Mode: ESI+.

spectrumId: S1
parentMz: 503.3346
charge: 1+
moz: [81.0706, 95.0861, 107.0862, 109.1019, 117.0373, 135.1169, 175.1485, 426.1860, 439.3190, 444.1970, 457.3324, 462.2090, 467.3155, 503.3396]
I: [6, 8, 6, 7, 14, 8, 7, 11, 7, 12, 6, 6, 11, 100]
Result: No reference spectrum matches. Formula: undetermined. Precursor loses 2 H2O to 467.3155, CH2O2 + H2O to 439.3190. Low-mass fragments fit 135.1169 C10H15+, 109.1019 C8H13+, 95.0861 C7H11+. RT 289 s.

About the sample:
Source: Mus musculus
Mass spectrometer: Q Exactive
Study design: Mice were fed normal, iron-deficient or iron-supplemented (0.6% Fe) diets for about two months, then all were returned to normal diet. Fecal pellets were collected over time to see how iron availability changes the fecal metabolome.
Treatment: normal diet (control)
Method: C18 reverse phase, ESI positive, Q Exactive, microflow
Diet phase: returned to normal diet
Health: healthy
Time: day 12
Material: feces
Extract: methanol-water (4:1)
Data set: 09182020 Mouse diet study microflow
MassIVE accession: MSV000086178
